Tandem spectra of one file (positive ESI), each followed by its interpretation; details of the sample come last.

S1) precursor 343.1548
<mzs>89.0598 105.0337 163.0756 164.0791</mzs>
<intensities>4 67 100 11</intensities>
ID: Tentatively Di(propylene glycol) dibenzoate, CC(COCC(C)OC(=O)c1ccccc1)OC(=O)c1ccccc1 (C20H22O5, [M+H]+). Class: Benzene and substituted derivatives. Estimated probability 0.61. RT = 2.8 min.
Candidates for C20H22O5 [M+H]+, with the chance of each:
Di(propylene glycol) dibenzoate, CC(COCC(C)OC(=O)c1ccccc1)OC(=O)c1ccccc1 0.61
2-(2-benzoyloxypropoxy)propyl benzoate, CC(COC(=O)c1ccccc1)OCC(C)OC(=O)c1ccccc1 0.11
3-(3-benzoyloxypropoxy)propyl benzoate, O=C(OCCCOCCCOC(=O)c1ccccc1)c1ccccc1 0.10
2-(1-benzoyloxypropan-2-yloxy)propyl benzoate, CC(COC(=O)c1ccccc1)OC(C)COC(=O)c1ccccc1 0.09
none of these 0.09
Peak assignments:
105.0337 = C7H5O+
163.0756 = C10H11O2+

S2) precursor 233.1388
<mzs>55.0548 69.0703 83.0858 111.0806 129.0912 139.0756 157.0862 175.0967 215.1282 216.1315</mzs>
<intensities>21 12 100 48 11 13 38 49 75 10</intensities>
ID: Tentatively 8-(3-hydroxypropoxy)-8-oxooctanoic acid, O=C(O)CCCCCCC(=O)OCCCO or a related isomer (C11H20O5, [M+H]+). Estimated probability 0.52. RT = 2.9 min.
Candidates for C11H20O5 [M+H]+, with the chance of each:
8-(3-hydroxypropoxy)-8-oxooctanoic acid, O=C(O)CCCCCCC(=O)OCCCO 0.38
CC(O)COC(=O)CCCCCCC(=O)O (in silico) 0.04
none of these 0.58
Peak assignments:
55.0548 = C4H7+
69.0703 = C5H9+
83.0858 = C6H11+
111.0806 = C7H11O+
129.0912 = C7H13O2+
139.0756 = C8H11O2+ loss of C3H10O3
157.0862 = C8H13O3+ loss of C3H8O2
175.0967 = C8H15O4+ loss of C3H6O
215.1282 = C11H19O4+ loss of H2O

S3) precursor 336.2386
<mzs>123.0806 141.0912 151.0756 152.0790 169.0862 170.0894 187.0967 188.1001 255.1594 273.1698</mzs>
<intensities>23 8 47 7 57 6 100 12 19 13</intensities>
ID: C16H34NO6+; most likely C16H30O6 as [M+NH4]+. No structure assigned. Estimated probability 0.84. RT = 2.9 min.
Peak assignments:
123.0806 = C8H11O+
141.0912 = C8H13O2+
151.0756 = C9H11O2+
169.0862 = C9H13O3+
255.1594 = C14H23O4+ loss of C2H11NO2
273.1698 = C14H25O5+ loss of C2H9NO

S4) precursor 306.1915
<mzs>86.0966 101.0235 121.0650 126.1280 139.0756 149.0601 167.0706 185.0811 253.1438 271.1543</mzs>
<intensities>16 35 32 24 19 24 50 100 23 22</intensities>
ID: Composition C14H28NO6+; not identified further. Estimated probability 0.96. RT = 2.9 min.
Peak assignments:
101.0235 = C4H5O3+
121.0650 = C8H9O+
139.0756 = C8H11O2+
149.0601 = C9H9O2+
167.0706 = C9H11O3+
253.1438 = C14H21O4+ loss of 2 H2O + NH3
271.1543 = C14H23O5+ loss of H2O + NH3

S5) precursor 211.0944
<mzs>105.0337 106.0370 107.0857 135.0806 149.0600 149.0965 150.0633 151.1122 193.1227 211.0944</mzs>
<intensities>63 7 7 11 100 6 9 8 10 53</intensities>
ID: Composition C9H16NaO4+; not identified further. This ion alone may not settle the call. RT = 2.9 min

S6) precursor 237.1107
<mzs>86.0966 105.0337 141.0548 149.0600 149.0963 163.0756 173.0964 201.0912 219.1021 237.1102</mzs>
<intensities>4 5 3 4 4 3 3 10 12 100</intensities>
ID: Fragments with one fitting formula: 149.0963 C10H13O+, 141.0548 C7H9O3+, 86.0966 C5H12N+. RT = 2.9 min

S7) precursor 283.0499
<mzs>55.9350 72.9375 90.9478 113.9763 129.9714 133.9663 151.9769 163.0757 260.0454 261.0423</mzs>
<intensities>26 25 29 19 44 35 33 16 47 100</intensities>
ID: Reads as inorganic or metal-containing ion. Estimated probability 0.80. RT = 2.9 min

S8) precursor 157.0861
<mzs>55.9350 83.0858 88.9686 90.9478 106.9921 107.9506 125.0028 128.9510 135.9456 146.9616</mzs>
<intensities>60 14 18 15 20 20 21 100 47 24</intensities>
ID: Ion formula probably C8H13O3+. Much of the strong signal is not assigned to this ion. RT = 2.9 min

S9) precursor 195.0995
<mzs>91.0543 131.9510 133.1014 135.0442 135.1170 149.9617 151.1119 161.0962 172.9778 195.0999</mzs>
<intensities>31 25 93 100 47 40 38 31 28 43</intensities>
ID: Ion formula probably C9H16NaO3+. Much of the strong signal is not assigned to this ion. RT = 2.9 min

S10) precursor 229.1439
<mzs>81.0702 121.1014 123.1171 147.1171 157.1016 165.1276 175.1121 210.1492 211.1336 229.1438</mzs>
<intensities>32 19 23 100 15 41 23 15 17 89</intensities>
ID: Tentatively the lipid FA 12:2;O2 (C12H20O4, [M+H]+). Estimated probability 0.60. RT = 3.0 min.
Peak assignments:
81.0702 = C6H9+
121.1014 = C9H13+
123.1171 = C9H15+
147.1171 = C11H15+ loss of CH6O4
157.1016 = C12H13+ loss of H8O4
165.1276 = C11H17O+ loss of CH2O2 + H2O
175.1121 = C12H15O+ loss of 3 H2O
211.1336 = C12H19O3+ loss of H2O
229.1438 = precursor

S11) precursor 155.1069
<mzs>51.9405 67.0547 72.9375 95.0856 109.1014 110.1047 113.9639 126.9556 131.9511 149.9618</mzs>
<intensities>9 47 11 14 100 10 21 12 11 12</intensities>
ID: C9H15O2+; most likely C9H14O2 as [M+H]+. No structure assigned. This scan alone may not settle the call. Estimated probability 0.72. RT = 3.0 min.
Peak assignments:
67.0547 = C5H7+ loss of C4H8O2
95.0856 = C7H11+ loss of C2H4O2
109.1014 = C8H13+ loss of CH2O2

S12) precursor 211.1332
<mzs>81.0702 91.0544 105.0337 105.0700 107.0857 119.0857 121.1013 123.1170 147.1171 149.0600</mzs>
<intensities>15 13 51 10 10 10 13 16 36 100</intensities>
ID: Composition C12H19O3+; not identified further. This scan alone may not settle the call. Estimated probability 0.98. RT = 3.0 min.
Peak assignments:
81.0702 = C6H9+
91.0544 = C7H7+
105.0337 = C7H5O+
105.0700 = C8H9+
107.0857 = C8H11+
119.0857 = C9H11+ loss of C3H8O3
121.1013 = C9H13+ loss of C3H6O3
123.1170 = C9H15+ loss of C3H4O3
147.1171 = C11H15+ loss of CH2O2 + H2O
149.0600 = C9H9O2+ loss of C3H10O

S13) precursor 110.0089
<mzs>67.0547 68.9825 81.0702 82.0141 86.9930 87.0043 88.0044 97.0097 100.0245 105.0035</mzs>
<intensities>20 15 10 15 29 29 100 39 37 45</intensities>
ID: Likely magnesium adduct ion: MgC3H4NO2+. This scan alone may not settle the call. Estimated probability 0.87. RT = 3.1 min

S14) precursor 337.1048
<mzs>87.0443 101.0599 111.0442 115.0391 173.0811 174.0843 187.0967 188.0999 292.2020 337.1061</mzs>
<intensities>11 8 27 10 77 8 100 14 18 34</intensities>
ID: Ion formula probably C18H18NaO5+. This scan alone may not settle the call. RT = 3.1 min

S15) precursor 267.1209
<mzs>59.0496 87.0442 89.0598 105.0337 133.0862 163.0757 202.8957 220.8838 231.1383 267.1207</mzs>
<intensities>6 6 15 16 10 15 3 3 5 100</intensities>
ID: Ion formula probably C12H20NaO5+. This ion alone may not settle the call. Estimated probability 0.62. RT = 3.1 min.
Peak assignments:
59.0496 = C3H7O+
87.0442 = C4H7O2+
89.0598 = C4H9O2+
105.0337 = C7H5O+
133.0862 = C6H13O3+
163.0757 = C10H11O2+
267.1207 = precursor

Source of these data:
Sample origin: Mus musculus
Acquired on: Q Exactive
Preparation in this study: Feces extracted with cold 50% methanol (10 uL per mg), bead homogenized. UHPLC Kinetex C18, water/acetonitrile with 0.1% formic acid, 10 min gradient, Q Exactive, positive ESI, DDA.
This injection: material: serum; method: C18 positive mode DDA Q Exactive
Project: Maternal Infant Mouse Antibiotics
